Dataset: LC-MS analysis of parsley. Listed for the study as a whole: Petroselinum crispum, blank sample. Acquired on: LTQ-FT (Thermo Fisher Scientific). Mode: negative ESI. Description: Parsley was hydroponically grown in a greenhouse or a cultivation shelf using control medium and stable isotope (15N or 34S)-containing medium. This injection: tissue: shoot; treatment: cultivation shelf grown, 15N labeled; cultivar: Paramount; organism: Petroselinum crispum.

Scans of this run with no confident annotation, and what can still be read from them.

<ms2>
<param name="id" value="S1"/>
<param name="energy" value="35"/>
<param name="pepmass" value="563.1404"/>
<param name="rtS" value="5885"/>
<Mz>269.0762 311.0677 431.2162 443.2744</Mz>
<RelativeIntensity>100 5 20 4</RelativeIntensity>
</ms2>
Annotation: Ion formula probably C26H27O14-. This scan alone may not settle the call. Much of the strong signal is not assigned to this ion. The spectrum may be mixed.

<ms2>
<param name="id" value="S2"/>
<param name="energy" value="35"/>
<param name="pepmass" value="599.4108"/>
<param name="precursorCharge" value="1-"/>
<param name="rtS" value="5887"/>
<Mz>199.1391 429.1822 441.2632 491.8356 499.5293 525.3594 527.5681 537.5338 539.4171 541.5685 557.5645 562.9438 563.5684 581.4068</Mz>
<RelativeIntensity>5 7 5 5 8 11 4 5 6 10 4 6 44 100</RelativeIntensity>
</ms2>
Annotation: Ion formula probably C40H55O4-.

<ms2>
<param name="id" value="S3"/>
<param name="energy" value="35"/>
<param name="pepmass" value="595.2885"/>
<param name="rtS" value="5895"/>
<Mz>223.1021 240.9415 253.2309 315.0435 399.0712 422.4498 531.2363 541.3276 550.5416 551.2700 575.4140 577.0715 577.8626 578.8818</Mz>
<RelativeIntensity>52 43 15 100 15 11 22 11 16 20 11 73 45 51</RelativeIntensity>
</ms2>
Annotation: A weak lead: LPI 18:2, C27H49O12P, [M-H]-. Much of the strong signal is not assigned to this ion.

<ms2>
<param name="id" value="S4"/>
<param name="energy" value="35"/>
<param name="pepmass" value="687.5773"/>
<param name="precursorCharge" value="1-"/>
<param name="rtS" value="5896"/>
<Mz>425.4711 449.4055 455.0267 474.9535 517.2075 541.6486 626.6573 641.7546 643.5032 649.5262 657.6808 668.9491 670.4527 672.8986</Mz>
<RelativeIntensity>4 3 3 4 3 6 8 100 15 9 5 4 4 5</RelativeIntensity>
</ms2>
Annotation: Ion formula probably C40H79O8-. Much of the strong signal is not assigned to this ion.

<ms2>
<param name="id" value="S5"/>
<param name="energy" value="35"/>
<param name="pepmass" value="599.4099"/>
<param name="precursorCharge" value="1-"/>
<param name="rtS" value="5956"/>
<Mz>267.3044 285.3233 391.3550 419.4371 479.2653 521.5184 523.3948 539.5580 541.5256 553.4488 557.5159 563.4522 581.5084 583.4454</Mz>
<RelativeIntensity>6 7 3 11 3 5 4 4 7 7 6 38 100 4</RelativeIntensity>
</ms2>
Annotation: Ion formula probably C40H55O4-. Much of the strong signal is not assigned to this ion.

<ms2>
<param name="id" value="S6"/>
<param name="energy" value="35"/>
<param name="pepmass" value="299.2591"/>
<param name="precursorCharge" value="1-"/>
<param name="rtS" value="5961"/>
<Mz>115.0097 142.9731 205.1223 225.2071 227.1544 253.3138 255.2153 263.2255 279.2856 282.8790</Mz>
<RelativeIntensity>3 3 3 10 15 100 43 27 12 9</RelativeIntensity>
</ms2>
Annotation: Ion formula probably C18H35O3-. Much of the strong signal is not assigned to this ion.

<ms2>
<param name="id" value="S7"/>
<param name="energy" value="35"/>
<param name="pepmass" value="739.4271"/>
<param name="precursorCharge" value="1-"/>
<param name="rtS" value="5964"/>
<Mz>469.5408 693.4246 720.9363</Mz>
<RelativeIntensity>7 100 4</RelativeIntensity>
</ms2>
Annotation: Ion formula probably C39H63O13-. (p = 0.65).
Annotated peaks: m/z 693.4246 C38H61O11- (CH2O2 lost)

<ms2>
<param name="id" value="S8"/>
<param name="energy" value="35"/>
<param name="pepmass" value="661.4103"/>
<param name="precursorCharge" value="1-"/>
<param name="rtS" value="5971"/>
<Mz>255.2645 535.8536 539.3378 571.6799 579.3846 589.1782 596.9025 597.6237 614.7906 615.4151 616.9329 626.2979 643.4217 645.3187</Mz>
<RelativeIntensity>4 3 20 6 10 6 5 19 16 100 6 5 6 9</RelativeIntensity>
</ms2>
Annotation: Ion formula probably C41H57O7-. Much of the strong signal is not assigned to this ion.

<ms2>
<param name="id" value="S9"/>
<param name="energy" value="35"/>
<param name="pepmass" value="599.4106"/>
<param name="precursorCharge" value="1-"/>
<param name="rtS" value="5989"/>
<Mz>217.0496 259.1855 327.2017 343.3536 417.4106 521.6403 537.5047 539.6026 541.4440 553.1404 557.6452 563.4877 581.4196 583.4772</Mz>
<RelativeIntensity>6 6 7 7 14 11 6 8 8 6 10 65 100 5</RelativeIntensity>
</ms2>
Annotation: Ion formula probably C40H55O4-. Much of the strong signal is not assigned to this ion.

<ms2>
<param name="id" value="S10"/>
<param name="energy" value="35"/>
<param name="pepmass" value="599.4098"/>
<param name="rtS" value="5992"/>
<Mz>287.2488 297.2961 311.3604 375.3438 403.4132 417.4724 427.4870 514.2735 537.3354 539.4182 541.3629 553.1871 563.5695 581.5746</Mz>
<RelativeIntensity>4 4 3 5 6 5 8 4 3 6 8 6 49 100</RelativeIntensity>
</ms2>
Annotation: Ion formula probably C40H55O4-. Much of the strong signal is not assigned to this ion.

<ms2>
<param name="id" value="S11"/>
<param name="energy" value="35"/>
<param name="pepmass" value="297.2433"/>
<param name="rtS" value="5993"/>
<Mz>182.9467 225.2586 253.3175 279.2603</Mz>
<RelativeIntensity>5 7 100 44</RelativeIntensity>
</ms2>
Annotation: Ion formula probably C18H33O3-. Much of the strong signal is not assigned to this ion.

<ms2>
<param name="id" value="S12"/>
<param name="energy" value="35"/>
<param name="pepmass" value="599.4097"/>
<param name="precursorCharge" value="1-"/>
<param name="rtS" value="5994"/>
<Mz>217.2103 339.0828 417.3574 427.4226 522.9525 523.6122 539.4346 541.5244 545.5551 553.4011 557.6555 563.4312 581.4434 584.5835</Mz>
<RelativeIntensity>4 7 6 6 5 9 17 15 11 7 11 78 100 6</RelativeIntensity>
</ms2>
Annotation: Ion formula probably C40H55O4-. This scan alone may not settle the call. Much of the strong signal is not assigned to this ion.

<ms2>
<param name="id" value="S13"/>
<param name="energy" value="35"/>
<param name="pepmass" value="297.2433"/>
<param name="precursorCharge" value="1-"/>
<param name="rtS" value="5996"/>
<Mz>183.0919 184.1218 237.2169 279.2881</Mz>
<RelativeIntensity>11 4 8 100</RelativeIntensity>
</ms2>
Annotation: Ion formula probably C18H33O3-. This scan alone may not settle the call. Much of the strong signal is not assigned to this ion.

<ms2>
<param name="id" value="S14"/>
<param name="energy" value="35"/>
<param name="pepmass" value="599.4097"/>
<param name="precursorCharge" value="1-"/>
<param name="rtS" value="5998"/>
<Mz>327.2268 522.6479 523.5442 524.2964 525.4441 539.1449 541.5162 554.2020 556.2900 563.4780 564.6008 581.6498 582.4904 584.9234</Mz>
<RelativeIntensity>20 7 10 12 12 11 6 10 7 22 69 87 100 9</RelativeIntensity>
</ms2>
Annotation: Ion formula probably C40H55O4-. Much of the strong signal is not assigned to this ion.

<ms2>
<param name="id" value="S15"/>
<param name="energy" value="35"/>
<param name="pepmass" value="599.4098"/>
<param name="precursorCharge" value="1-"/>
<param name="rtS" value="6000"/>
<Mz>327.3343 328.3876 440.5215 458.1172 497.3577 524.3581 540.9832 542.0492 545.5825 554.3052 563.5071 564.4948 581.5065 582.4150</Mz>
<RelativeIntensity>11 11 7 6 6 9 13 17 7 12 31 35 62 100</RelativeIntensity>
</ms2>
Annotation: Ion formula probably C40H55O4-. Much of the strong signal is not assigned to this ion.

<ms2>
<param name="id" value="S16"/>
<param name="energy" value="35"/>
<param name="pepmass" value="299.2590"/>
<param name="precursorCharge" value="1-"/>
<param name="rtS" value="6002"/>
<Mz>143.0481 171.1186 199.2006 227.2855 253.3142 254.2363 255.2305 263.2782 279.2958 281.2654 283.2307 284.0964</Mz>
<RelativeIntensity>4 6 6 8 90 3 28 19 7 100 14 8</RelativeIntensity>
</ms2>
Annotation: Ion formula probably C18H35O3-. Much of the strong signal is not assigned to this ion.

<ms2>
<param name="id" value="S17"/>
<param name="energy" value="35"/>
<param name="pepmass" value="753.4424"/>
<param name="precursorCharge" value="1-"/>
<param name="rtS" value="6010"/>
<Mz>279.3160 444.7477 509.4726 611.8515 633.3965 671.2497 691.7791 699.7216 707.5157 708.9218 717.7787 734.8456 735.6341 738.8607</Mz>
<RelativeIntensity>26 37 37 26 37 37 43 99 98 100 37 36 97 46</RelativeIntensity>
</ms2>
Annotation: Ion formula probably C40H65O13-. Much of the strong signal is not assigned to this ion.

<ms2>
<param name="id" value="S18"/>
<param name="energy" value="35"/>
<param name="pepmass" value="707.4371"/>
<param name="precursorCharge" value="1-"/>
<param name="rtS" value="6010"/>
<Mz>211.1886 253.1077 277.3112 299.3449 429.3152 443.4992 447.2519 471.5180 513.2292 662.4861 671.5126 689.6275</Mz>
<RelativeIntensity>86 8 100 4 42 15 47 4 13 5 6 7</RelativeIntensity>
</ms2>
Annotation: Ion formula probably C39H63O11-. Another ion of the same compound would help confirm this. Much of the strong signal is not assigned to this ion.

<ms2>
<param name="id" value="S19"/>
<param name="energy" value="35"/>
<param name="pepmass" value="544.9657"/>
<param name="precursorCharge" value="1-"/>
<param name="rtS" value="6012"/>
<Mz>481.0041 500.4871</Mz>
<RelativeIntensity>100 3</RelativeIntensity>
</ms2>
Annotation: Reads as inorganic or metal-containing ion. This scan alone may not settle the call. (p = 0.78)

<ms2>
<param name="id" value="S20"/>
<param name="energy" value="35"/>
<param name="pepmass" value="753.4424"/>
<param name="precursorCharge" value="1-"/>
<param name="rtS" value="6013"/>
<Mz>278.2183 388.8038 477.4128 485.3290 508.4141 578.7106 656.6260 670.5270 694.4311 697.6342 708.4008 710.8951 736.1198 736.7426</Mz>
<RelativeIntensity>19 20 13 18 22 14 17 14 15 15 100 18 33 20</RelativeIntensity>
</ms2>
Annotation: Ion formula probably C40H65O13-. Much of the strong signal is not assigned to this ion.

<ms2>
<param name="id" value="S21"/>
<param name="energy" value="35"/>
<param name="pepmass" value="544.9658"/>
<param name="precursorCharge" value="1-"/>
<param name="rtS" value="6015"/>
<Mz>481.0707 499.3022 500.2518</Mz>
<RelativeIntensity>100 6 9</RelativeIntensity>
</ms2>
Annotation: Reads as inorganic or metal-containing ion. This scan alone may not settle the call. (p = 0.78)

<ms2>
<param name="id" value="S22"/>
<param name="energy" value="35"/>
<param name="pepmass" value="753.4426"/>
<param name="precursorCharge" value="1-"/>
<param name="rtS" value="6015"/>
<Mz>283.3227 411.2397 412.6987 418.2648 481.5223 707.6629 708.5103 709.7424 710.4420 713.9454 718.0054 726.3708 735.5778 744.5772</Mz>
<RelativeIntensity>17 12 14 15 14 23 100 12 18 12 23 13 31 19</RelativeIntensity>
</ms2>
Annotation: Ion formula probably C40H65O13-. Much of the strong signal is not assigned to this ion.

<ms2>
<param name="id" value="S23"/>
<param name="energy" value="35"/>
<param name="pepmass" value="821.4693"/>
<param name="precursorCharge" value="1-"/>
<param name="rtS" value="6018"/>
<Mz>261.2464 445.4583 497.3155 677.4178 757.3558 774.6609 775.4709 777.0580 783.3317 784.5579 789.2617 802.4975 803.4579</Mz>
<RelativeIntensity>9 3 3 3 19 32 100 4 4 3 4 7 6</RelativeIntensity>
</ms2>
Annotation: Ion formula probably C44H69O14-.

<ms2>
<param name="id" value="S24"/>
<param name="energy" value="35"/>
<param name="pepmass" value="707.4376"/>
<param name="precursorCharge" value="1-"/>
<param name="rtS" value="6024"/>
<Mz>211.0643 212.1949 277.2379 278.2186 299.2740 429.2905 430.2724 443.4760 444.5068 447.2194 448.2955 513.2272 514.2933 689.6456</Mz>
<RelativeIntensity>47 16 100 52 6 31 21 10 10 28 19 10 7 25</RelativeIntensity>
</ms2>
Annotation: Ion formula probably C39H63O11-. Another ion of the same compound would help confirm this. Much of the strong signal is not assigned to this ion.

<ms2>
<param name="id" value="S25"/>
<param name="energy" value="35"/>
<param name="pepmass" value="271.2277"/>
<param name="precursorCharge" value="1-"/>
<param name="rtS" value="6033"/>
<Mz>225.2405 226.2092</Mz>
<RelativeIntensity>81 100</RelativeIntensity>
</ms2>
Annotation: Ion formula probably C16H31O3-. Much of the strong signal is not assigned to this ion.

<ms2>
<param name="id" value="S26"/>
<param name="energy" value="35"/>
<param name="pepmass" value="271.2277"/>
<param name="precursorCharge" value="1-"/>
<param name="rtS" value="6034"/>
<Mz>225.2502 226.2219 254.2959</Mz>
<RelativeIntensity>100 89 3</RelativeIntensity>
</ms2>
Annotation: Ion formula probably C16H31O3-. Much of the strong signal is not assigned to this ion.

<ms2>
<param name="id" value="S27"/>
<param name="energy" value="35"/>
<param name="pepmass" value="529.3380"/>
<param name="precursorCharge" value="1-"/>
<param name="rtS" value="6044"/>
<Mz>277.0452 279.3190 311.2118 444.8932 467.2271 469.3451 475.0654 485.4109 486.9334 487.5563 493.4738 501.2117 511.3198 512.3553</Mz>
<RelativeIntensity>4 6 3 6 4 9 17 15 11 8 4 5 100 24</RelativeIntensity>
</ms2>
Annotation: Ion formula probably C28H49O9-.

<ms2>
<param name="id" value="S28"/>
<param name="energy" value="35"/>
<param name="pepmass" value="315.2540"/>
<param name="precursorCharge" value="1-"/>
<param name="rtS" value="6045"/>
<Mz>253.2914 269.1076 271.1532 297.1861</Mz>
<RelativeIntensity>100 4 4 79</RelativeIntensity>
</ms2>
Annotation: Ion formula probably C18H35O4-. Much of the strong signal is not assigned to this ion.

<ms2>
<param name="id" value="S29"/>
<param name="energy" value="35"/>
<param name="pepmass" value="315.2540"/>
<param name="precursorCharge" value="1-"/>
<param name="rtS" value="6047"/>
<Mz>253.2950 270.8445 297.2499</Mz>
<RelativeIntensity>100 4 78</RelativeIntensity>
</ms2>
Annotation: Ion C18H35O4-, likely [M-H]- of C18H36O4; structure open. Much of the strong signal is not assigned to this ion.
